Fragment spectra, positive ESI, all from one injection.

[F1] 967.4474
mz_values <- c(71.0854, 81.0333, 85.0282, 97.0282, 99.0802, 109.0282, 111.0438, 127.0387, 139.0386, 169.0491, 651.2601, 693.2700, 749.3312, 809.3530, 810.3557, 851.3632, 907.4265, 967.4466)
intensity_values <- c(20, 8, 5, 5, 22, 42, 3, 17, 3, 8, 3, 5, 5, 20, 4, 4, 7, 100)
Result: Best ion formula, uncertain: C46H72NaO20+. (p = 0.64). tR 526 s.
Assigned peaks: m/z 967.4466 C46H72NaO20+ precursor | m/z 907.4265 C44H68NaO18+ (C2H4O2 lost) | m/z 851.3632 C40H60NaO18+ | m/z 809.3530 C38H58NaO17+ | m/z 693.2700 C32H46NaO15+ | m/z 651.2601 C30H44NaO14+ | m/z 169.0491 C8H9O4+ | m/z 139.0386 C7H7O3+ | m/z 127.0387 C6H7O3+ | m/z 111.0438 C6H7O2+ | m/z 109.0282 C6H5O2+ | m/z 99.0802 C6H11O+ | m/z 97.0282 C5H5O2+ | m/z 85.0282 C4H5O2+ | m/z 81.0333 C5H5O+ | m/z 71.0854 C5H11+

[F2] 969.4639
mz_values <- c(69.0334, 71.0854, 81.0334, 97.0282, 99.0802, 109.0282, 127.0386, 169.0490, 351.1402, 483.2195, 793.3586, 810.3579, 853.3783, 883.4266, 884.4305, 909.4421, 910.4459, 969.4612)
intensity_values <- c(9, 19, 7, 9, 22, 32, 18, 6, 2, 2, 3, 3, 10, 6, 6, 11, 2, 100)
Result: Best ion formula, uncertain: C46H74NaO20+. (p = 0.51). tR 524 s.
Assigned peaks: m/z 969.4612 C46H74NaO20+ precursor | m/z 909.4421 C44H70NaO18+ (C2H4O2 lost) | m/z 883.4266 C42H68NaO18+ (C4H6O2 lost) | m/z 853.3783 C40H62NaO18+ | m/z 793.3586 C38H58NaO16+ | m/z 483.2195 C22H36NaO10+ | m/z 351.1402 C16H24NaO7+ | m/z 169.0490 C8H9O4+ | m/z 127.0386 C6H7O3+ | m/z 109.0282 C6H5O2+ | m/z 99.0802 C6H11O+ | m/z 97.0282 C5H5O2+ | m/z 81.0334 C5H5O+ | m/z 71.0854 C5H11+ | m/z 69.0334 C4H5O+

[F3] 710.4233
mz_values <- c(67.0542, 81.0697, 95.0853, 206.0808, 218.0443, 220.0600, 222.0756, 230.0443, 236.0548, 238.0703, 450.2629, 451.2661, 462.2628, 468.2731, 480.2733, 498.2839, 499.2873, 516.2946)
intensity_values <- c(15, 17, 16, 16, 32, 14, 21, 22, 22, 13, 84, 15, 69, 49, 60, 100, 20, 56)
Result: Low-mass fragments fit 95.0853 C7H11+, 81.0697 C6H9+, 67.0542 C5H7+. No formula scored well. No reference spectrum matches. tR 525 s.

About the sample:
Sample origin: Alternaria
Mass spectrometer: Q Exactive
Preparation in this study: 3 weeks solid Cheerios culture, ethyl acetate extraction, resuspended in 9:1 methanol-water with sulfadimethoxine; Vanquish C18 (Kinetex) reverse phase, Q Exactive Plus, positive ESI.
Extract: ethyl acetate
Material: fungal culture extract
Method: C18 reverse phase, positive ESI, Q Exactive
Time: 3 weeks
Title: Chemical and Genetic Fungal Diversity
